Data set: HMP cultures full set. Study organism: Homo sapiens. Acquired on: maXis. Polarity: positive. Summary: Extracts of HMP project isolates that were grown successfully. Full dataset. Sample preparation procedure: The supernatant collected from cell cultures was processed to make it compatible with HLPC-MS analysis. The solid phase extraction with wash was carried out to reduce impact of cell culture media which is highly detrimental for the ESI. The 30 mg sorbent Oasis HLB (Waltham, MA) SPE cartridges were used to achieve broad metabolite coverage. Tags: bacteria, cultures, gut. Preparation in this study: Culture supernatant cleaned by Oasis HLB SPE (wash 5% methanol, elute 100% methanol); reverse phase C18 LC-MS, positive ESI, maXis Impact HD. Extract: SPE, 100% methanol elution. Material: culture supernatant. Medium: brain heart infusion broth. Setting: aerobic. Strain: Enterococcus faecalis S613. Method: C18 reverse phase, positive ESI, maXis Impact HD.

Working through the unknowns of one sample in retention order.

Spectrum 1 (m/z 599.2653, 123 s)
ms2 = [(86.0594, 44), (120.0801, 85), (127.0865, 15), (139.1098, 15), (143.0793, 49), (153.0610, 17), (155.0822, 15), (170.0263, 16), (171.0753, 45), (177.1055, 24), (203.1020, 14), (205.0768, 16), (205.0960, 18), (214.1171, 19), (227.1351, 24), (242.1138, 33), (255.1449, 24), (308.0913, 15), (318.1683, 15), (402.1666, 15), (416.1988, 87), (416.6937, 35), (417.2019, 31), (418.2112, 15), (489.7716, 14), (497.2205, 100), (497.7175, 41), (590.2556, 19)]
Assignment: Small ions: 120.0801 C8H10N+, 86.0594 C4H8NO+.

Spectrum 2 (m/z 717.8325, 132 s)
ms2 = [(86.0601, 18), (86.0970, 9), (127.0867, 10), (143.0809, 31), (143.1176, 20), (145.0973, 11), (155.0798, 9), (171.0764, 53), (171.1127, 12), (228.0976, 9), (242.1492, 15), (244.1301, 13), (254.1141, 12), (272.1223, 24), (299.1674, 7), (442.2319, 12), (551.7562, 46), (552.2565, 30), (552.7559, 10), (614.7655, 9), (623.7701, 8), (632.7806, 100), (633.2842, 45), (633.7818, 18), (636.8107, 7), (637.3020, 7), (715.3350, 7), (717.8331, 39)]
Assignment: Small ions: 86.0970 C5H12N+, 86.0601 C4H8NO+.

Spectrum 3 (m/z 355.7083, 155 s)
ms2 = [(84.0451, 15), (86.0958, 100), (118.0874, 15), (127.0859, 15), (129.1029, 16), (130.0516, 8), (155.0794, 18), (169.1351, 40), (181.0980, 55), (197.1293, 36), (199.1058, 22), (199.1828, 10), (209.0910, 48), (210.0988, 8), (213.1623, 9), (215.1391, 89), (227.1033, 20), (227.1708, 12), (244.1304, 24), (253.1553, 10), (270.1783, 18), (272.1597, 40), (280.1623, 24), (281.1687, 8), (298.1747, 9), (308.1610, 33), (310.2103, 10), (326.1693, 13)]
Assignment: Small ions: 129.1029 C6H13N2O+, 86.0958 C5H12N+, 84.0451 C4H6NO+.

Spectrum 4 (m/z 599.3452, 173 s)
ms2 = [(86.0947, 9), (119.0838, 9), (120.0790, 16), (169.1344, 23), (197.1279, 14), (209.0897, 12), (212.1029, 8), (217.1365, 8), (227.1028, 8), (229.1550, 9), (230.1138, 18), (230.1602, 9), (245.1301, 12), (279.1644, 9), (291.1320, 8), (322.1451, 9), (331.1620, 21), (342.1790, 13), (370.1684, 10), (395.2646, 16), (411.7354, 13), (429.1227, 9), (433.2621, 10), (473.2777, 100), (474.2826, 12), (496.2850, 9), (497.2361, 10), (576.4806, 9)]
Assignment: Small ions: 169.1344 C9H17N2O+.

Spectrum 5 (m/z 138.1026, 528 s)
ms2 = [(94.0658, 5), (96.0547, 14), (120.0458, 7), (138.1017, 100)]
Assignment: Tentatively Isaxonine, CC(C)Nc1ncccn1 (C7H11N3, [M+H]+).
Chance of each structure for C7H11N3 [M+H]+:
  Isaxonine, CC(C)Nc1ncccn1, p=0.52
  5-methyl-4,5,6,7-tetrahydro-1H-pyrazolo[5,4-b]pyridine, CC1CNc2[nH]ncc2C1, p=0.04
  5-methyl-4,5,6,7-tetrahydro-2H-benzotriazole, CC1CCc2n[nH]nc2C1, p=0.03
  none of these, p=0.41
Peak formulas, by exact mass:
  138.1017 = C7H12N3+ precursor
  96.0547 = C4H6N3+ (loss of C3H6)
  94.0658 = C6H8N+ (loss of CH4N2)
